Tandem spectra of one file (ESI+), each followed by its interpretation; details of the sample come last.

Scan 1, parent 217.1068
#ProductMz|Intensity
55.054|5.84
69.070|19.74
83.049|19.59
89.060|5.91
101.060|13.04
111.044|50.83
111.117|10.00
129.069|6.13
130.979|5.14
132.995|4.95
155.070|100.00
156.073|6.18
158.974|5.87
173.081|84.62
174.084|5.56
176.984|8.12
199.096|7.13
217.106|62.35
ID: [M+H]+ of C10H16O5; best candidate, uncertain: Lactone G (AA-DEG), O=C1CCCCC(=O)OCCOCCO1. RT = 5.6 min.
Peaks: 217.106 = C10H17O5+ (precursor); 199.096 = C10H15O4+ (loss of H2O); 173.081 = C8H13O4+ (loss of C2H4O); 155.070 = C8H11O3+ (loss of C2H6O2); 111.117 = C8H15+; 111.044 = C6H7O2+; 101.060 = C5H9O2+; 89.060 = C4H9O2+; 83.049 = C5H7O+; 69.070 = C5H9+; 55.054 = C4H7+
Possible structures for C10H16O5 [M+H]+ (probability): 61% Lactone G (AA-DEG), O=C1CCCCC(=O)OCCOCCO1; 39% other

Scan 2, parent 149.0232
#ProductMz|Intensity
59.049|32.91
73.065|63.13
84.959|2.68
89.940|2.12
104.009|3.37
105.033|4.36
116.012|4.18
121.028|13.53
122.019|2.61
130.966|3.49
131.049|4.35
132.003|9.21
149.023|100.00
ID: Ion formula probably C8H5O3+. Another ion of the same compound would help confirm this. RT = 5.6 min

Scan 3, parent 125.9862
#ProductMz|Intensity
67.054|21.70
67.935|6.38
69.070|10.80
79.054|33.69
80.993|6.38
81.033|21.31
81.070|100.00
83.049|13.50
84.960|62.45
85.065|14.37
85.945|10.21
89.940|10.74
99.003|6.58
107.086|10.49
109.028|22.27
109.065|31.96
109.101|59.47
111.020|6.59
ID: No confident match or formula. RT = 5.6 min

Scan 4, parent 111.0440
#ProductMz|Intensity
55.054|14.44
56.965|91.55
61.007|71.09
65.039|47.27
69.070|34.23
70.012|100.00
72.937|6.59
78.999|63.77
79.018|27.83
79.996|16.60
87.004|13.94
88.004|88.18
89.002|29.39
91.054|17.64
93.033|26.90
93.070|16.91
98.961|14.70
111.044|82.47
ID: The ion is C6H7O2+. May be an in-source fragment. Much of the strong signal is not assigned to this ion. RT = 5.6 min

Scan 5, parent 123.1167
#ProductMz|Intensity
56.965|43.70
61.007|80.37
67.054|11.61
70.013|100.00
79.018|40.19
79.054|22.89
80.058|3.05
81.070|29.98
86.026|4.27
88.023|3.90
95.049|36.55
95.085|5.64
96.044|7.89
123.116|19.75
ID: Ion formula probably C9H15+. The call may need more than this one scan. RT = 5.6 min

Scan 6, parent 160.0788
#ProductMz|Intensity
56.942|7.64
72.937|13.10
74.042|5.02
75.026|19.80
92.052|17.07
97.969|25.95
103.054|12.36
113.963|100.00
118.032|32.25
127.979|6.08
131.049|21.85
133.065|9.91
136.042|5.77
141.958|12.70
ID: Neutral losses: C3H6 to 118.032. RT = 5.6 min

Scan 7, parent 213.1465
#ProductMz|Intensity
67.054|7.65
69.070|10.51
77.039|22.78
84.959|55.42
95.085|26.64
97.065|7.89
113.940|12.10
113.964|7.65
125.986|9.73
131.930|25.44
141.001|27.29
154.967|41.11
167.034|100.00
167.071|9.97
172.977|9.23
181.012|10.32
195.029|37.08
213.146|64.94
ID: Ion formula probably C10H22NaO3+. Another ion of the same compound would help confirm this. Much of the strong signal is not assigned to this ion. RT = 5.6 min

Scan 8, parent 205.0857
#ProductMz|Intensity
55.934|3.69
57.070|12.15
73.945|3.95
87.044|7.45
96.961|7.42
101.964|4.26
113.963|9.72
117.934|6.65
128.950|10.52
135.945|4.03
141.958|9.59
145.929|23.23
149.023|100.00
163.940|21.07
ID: Tentatively Monobutyl phthalate, CCCCOC(=O)c1ccccc1C(=O)O or a related isomer (C12H14O4, [M+H-H2O]+). RT = 5.7 min.
Peaks: 149.023 = C8H5O3+ (loss of C4H8); 87.044 = C4H7O2+; 57.070 = C4H9+
Possible structures for C12H14O4 [M+H-H2O]+ (probability): 27% Monobutyl phthalate, CCCCOC(=O)c1ccccc1C(=O)O; 73% other

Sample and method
The study covers: Aspergillaceae sp., Meruliaceae sp.
MS platform: Q Exactive Plus
Sample: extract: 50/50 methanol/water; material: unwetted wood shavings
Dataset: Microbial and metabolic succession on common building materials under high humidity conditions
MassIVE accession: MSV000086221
